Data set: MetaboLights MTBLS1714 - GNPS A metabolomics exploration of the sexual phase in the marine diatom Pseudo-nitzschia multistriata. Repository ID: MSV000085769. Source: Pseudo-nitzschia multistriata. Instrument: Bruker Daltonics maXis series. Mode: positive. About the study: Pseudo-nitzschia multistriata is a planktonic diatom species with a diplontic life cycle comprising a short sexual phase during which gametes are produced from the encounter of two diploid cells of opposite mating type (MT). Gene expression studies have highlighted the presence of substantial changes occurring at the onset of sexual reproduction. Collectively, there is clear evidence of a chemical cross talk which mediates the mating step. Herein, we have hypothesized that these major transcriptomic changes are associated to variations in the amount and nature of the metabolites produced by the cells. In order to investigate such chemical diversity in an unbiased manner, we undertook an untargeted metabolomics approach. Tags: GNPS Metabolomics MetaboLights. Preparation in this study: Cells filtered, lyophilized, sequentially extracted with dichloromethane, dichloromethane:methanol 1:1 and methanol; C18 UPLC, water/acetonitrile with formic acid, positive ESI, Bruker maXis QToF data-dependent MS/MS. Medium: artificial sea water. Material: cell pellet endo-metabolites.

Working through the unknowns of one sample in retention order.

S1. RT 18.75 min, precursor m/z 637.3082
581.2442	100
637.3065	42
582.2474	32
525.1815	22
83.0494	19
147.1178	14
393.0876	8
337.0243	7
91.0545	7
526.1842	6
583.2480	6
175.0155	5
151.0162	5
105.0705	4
Tentative composition C33H51O8P2+.
Ranked candidates for C33H50O8P2 [M+H]+: CC(C)(C)c1ccc(OP2(=O)OCC3(CO2)COP(=O)(Oc2ccc(C(C)(C)C)cc2C(C)(C)C)OC3)c(C(C)(C)C)c1, p=48% | none of these, p=52%
Annotated peaks: 637.3065 = C33H51O8P2+ (precursor) | 581.2442 = C29H43O8P2+ (loss of C4H8) | 525.1815 = C25H35O8P2+ | 393.0876 = C15H23O8P2+ | 337.0243 = C11H15O8P2+ | 175.0155 = C6H8O4P+ | 151.0162 = C4H8O4P+ | 147.1178 = C11H15+ | 91.0545 = C7H7+ | 83.0494 = C5H7O+

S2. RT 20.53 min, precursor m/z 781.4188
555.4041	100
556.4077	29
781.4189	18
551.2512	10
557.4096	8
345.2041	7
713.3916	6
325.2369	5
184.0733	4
Tentative composition C44H61O12+. Another ion of the same compound would help confirm this.
Annotated peaks: 781.4189 = C44H61O12+ (precursor) | 713.3916 = C40H57O11+ (loss of C4H4O) | 555.4041 = C35H55O5+ | 551.2512 = C28H39O11+ | 325.2369 = C19H33O4+

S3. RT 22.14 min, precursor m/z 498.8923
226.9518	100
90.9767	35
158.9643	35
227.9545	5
Reads as inorganic or metal-containing ion.

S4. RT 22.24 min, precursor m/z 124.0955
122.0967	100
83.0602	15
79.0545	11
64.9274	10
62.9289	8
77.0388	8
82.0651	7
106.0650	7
No confident formula. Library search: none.

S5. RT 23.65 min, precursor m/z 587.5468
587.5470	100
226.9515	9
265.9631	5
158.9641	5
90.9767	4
Reads as inorganic or metal-containing ion.

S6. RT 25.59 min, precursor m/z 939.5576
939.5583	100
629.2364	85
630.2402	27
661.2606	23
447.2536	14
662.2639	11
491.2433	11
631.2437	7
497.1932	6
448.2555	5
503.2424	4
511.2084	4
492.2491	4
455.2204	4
Tentative composition C56H76N4NaO7+. Another ion of the same compound would help confirm this.
Annotated peaks: 939.5583 = C56H76N4NaO7+ (precursor) | 629.2364 = C35H34N4NaO6+
